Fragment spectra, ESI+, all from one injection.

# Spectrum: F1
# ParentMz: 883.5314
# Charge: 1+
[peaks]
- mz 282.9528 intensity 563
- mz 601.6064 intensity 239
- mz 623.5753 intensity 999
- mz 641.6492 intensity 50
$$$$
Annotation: C45H81NaO13P+; most likely C45H81O13P as [M+Na]+. No structure assigned. Class: Glycerophospholipids. This scan alone may not settle the call. Observed at 47.1 min.

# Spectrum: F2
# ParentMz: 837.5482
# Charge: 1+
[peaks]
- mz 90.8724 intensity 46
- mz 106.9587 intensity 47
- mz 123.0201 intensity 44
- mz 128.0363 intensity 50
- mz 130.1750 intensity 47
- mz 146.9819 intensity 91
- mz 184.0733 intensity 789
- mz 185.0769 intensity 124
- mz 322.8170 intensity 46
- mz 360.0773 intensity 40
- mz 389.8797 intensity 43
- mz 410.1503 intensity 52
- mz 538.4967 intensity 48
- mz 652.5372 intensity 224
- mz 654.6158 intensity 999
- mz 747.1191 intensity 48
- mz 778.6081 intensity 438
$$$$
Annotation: Ion formula probably C46H79NO10P+. The selected precursor is its M+1 isotope peak. Observed at 48.8 min.

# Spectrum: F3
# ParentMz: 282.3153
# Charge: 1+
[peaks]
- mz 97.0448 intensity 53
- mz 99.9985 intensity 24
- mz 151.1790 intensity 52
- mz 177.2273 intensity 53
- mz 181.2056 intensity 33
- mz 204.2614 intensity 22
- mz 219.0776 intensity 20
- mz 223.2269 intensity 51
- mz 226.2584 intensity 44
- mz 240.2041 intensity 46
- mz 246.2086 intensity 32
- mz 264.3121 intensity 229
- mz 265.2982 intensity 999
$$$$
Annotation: Ion formula probably C19H40N+. This scan alone may not settle the call. Much of the strong signal is not assigned to this ion. Observed at 48.0 min.

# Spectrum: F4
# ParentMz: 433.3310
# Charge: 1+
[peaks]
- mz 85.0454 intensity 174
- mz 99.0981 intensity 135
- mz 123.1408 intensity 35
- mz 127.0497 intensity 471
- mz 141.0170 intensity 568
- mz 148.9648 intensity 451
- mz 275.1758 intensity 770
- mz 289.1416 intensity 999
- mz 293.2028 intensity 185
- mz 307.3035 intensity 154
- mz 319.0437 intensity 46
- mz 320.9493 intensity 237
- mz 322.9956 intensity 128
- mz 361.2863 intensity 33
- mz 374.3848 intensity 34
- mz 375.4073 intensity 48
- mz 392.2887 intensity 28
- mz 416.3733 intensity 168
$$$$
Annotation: Ion formula probably C27H45O4+. This scan alone may not settle the call. Much of the strong signal is not assigned to this ion. Observed at 46.7 min.

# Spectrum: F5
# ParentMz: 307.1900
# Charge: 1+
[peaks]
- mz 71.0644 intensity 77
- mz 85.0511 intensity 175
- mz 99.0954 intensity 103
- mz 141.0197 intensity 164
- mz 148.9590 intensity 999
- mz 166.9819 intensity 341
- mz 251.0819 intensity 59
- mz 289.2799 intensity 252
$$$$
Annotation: Composition C18H27O4+; not identified further. This scan alone may not settle the call. Much of the strong signal is not assigned to this ion. Observed at 46.4 min.

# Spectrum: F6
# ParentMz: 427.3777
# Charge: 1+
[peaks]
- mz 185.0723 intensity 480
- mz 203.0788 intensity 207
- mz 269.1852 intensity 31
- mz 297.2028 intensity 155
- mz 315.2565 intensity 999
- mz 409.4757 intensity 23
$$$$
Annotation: Composition C26H51O4+; not identified further. This scan alone may not settle the call. Much of the strong signal is not assigned to this ion. Observed at 48.6 min.

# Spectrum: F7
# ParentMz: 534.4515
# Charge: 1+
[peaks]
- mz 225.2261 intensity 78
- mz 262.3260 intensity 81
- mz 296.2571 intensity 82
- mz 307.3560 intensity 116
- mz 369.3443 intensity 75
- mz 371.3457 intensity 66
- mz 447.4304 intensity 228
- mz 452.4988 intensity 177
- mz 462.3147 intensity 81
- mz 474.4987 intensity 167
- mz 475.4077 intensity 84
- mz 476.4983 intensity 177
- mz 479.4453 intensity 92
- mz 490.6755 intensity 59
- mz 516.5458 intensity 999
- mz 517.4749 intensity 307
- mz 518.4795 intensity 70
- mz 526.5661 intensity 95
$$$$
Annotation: Ion formula probably C33H60NO4+. Observed at 47.7 min.

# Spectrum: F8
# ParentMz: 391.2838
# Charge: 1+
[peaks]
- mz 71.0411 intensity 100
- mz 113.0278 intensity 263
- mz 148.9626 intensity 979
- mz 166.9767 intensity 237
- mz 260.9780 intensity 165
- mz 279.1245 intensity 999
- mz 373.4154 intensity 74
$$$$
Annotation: Ion formula probably C24H39O4+. This scan alone may not settle the call. Much of the strong signal is not assigned to this ion. Observed at 46.2 min.

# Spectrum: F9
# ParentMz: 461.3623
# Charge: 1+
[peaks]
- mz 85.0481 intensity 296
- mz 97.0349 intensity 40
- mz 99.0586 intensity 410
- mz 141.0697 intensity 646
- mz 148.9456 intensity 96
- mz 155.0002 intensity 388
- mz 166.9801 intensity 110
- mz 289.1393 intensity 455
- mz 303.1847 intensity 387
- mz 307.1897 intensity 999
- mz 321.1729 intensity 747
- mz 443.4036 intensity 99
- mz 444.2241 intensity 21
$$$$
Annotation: Ion formula probably C29H49O4+. Much of the strong signal is not assigned to this ion. Observed at 48.3 min.

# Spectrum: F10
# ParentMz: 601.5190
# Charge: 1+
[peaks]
- mz 91.0539 intensity 95 "C7H7+"
- mz 93.0695 intensity 316 "C7H9+"
- mz 95.0852 intensity 485 "C7H11+"
- mz 97.1009 intensity 112 "C7H13+"
- mz 107.0854 intensity 235 "C8H11+"
- mz 109.1010 intensity 300 "C8H13+"
- mz 119.0854 intensity 78 "C9H11+"
- mz 121.1011 intensity 293 "C9H13+"
- mz 123.1167 intensity 166 "C9H15+"
- mz 131.0853 intensity 89 "C10H11+"
- mz 135.1168 intensity 191 "C10H15+"
- mz 159.1168 intensity 88 "C12H15+"
- mz 205.1949 intensity 121 "C15H25+"
- mz 239.2370 intensity 91 "C16H31O+"
- mz 271.2424 intensity 84 "C20H31+"
- mz 313.2736 intensity 999 "C19H37O3+"
- mz 367.2839 intensity 76 "C22H39O4+"
- mz 601.5190 intensity 399 "C39H69O4+ (precursor)"
$$$$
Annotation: Ion formula probably C39H69O4+. Observed at 48.7 min.

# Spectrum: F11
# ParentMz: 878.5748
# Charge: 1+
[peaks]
- mz 184.0772 intensity 94
- mz 286.9817 intensity 280
- mz 536.5995 intensity 50
- mz 637.5239 intensity 44 "C35H73O9+"
- mz 693.4741 intensity 71
- mz 695.4555 intensity 90
- mz 697.5646 intensity 74
- mz 791.5537 intensity 999
- mz 792.4630 intensity 72 "C39H71NO13P+"
- mz 793.6496 intensity 696
- mz 817.6323 intensity 46
- mz 818.8751 intensity 104
- mz 819.6386 intensity 60
- mz 821.2332 intensity 139
- mz 843.4600 intensity 70
- mz 857.1733 intensity 51
- mz 860.8553 intensity 165
- mz 862.3976 intensity 49
$$$$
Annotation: Ion formula probably C45H85NO13P+. Observed at 47.4 min.

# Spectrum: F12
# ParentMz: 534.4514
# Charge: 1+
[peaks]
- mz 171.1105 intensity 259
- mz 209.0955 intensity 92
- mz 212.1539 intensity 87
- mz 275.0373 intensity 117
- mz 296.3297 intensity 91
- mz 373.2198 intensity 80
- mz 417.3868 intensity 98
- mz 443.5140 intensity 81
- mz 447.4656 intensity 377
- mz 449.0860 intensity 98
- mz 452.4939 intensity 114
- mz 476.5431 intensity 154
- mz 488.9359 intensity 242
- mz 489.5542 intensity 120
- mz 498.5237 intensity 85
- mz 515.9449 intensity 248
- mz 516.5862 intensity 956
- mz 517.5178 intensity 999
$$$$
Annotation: Ion formula probably C33H60NO4+. Much of the strong signal is not assigned to this ion. Observed at 46.6 min.

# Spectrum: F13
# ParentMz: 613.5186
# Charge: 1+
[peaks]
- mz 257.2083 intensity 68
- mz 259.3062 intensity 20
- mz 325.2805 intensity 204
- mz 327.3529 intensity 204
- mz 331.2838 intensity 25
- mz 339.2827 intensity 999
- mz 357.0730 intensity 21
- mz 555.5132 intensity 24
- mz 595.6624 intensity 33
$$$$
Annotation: Ion formula probably C40H69O4+. Much of the strong signal is not assigned to this ion. Observed at 47.2 min.

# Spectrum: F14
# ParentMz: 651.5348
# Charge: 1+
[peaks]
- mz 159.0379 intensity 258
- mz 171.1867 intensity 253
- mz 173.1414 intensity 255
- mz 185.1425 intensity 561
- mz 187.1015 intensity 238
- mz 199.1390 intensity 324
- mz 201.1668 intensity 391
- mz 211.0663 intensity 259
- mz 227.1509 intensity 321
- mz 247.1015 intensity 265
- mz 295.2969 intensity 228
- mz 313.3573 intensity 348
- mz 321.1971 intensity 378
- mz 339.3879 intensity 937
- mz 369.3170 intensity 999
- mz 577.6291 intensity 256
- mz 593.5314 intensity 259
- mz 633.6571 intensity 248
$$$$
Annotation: Composition C43H71O4+; not identified further. This scan alone may not settle the call. Much of the strong signal is not assigned to this ion. Observed at 46.4 min.

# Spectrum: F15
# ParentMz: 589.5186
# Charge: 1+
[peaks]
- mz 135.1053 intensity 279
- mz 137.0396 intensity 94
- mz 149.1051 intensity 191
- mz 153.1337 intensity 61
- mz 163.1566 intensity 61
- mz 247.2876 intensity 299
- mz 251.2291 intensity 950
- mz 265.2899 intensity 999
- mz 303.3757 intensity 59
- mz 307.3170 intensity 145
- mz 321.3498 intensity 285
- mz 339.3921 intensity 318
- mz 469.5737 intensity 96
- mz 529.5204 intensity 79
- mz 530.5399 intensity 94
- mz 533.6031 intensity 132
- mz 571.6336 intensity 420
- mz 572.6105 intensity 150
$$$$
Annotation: Ion formula probably C38H69O4+. Observed at 47.5 min.

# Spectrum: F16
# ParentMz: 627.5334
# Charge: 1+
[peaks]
- mz 91.0539 intensity 97 "C7H7+"
- mz 93.0696 intensity 256 "C7H9+"
- mz 95.0853 intensity 424 "C7H11+"
- mz 97.1010 intensity 140 "C7H13+"
- mz 105.0698 intensity 81 "C8H9+"
- mz 107.0854 intensity 239 "C8H11+"
- mz 109.1011 intensity 273 "C8H13+"
- mz 119.0856 intensity 85 "C9H11+"
- mz 121.1012 intensity 327 "C9H13+"
- mz 123.1169 intensity 114 "C9H15+"
- mz 131.0853 intensity 77 "C10H11+"
- mz 135.1169 intensity 234 "C10H15+"
- mz 149.1326 intensity 141 "C11H17+"
- mz 163.1482 intensity 228 "C12H19+"
- mz 265.2526 intensity 192 "C18H33O+"
- mz 289.2527 intensity 80 "C20H33O+"
- mz 314.3419 intensity 999
- mz 627.5344 intensity 957 "C41H71O4+ (precursor)"
$$$$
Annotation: Ion formula probably C41H71O4+. Observed at 47.7 min.

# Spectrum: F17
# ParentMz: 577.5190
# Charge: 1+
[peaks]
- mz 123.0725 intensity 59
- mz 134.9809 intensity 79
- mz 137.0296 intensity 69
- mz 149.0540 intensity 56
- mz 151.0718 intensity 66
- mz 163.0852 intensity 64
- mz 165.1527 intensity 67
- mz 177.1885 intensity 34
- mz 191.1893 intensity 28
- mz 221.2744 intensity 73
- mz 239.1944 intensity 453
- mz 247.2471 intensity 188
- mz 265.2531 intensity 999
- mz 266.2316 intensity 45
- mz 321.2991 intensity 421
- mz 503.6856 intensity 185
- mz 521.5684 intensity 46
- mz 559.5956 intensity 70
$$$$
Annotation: Ion formula probably C37H69O4+. Observed at 48.7 min.

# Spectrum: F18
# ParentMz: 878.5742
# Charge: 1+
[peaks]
- mz 286.9956 intensity 640 "C10H8O8P+"
- mz 377.1515 intensity 80
- mz 518.0504 intensity 77
- mz 595.7601 intensity 76
- mz 618.5978 intensity 139 "C44H76N+"
- mz 719.6707 intensity 72
- mz 727.7271 intensity 79
- mz 737.5921 intensity 145 "C44H81O8+"
- mz 790.7642 intensity 113
- mz 791.5429 intensity 999 "C42H80O11P+"
- mz 792.5235 intensity 277
- mz 816.6965 intensity 94
- mz 818.8981 intensity 79
- mz 826.5766 intensity 264
- mz 827.7058 intensity 138
- mz 840.0750 intensity 83
- mz 860.4626 intensity 385
- mz 861.7046 intensity 141
$$$$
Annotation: Ion formula probably C45H85NO13P+. Observed at 46.3 min.

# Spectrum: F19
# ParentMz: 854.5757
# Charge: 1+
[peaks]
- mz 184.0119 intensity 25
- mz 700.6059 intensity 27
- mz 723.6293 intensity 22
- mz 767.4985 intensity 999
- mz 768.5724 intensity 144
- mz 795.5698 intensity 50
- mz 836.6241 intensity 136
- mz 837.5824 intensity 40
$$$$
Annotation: Ion formula probably C43H85NO13P+. Another ion of the same compound would help confirm this. Observed at 48.7 min.

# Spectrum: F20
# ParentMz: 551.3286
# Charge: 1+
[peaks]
- mz 327.0778 intensity 33
- mz 383.1403 intensity 298 "C22H24O4P+"
- mz 439.2029 intensity 999 "C26H32O4P+"
- mz 495.2658 intensity 165 "C30H40O4P+"
$$$$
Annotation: Tentatively bis(2,4-ditert-butylphenyl) phenyl phosphate, CC(C)(C)c1ccc(OP(=O)(Oc2ccccc2)Oc2ccc(C(C)(C)C)cc2C(C)(C)C)c(C(C)(C)C)c1 or a related isomer (C34H47O4P, [M+H]+). Class: Organic phosphoric acids and derivatives. Observed at 47.9 min.
Chance of each structure for C34H47O4P [M+H]+: bis(2,4-ditert-butylphenyl) phenyl phosphate, CC(C)(C)c1ccc(OP(=O)(Oc2ccccc2)Oc2ccc(C(C)(C)C)cc2C(C)(C)C)c(C(C)(C)C)c1: 0.34 | other: 0.66

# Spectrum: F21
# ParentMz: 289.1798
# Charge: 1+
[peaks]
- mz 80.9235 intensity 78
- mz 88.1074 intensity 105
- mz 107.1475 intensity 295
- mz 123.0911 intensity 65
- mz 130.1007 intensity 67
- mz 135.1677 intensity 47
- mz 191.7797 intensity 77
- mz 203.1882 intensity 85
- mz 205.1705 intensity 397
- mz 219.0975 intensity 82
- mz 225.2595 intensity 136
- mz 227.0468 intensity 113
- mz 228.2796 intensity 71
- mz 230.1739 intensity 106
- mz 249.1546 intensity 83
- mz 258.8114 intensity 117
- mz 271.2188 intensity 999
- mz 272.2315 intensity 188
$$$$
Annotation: Composition C18H25O3+; not identified further. Another ion of the same compound would help confirm this. Much of the strong signal is not assigned to this ion. Observed at 46.5 min.

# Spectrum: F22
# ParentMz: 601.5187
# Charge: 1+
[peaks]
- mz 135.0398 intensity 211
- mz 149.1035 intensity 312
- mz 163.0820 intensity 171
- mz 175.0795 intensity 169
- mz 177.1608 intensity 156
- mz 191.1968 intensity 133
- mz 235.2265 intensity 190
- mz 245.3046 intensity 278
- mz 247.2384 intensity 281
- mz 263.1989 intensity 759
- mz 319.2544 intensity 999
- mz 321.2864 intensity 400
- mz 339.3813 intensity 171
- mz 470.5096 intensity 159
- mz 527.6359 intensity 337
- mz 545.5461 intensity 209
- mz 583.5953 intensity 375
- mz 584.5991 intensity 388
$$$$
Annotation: Ion formula probably C39H69O4+. This scan alone may not settle the call. Observed at 46.3 min.

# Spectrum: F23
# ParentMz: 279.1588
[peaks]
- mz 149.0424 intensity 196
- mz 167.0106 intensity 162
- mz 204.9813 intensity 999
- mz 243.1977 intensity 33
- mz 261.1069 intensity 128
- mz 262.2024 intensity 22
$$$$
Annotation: Composition C16H23O4+; not identified further. This scan alone may not settle the call. Much of the strong signal is not assigned to this ion. Observed at 47.0 min.

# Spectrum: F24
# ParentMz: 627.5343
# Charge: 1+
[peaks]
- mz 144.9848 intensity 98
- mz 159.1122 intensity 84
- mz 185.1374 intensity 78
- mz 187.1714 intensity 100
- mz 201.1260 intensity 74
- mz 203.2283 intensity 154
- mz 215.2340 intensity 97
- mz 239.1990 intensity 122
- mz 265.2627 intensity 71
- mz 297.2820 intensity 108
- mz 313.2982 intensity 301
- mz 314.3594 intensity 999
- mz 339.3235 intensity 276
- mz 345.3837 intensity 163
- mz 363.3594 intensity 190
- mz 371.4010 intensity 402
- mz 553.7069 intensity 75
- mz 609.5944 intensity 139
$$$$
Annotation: Composition C41H71O4+; not identified further. This scan alone may not settle the call. Much of the strong signal is not assigned to this ion. Observed at 49.0 min.

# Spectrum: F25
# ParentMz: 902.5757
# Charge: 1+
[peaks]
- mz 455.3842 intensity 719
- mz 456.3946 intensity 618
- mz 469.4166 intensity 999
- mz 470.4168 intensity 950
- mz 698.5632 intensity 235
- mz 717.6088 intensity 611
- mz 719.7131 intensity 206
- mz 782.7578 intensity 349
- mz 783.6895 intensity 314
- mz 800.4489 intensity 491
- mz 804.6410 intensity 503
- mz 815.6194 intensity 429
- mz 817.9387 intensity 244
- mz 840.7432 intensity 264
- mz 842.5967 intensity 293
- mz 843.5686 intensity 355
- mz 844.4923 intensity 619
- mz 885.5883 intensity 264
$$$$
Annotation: Ion formula probably C47H85NO13P+. Observed at 46.7 min.

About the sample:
Organism or sample type: Homo sapiens
Instrument: LTQ Orbitrap Velos
Study design: Primary human lung fibroblasts were infected with recombinant MERS coronavirus (icMERS-CoV) or mock-infected, and cells were collected over a 0 to 48 h time course for lipidomics. The design compares infected with time-matched mock cells, with five replicates per condition.
Preparation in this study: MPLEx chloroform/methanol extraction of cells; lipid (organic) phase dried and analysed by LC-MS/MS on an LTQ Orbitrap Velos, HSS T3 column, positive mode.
Treatment: icMERS-CoV infection
Method: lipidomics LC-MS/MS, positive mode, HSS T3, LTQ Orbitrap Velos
Time: 48 h
Material: primary lung fibroblasts
Data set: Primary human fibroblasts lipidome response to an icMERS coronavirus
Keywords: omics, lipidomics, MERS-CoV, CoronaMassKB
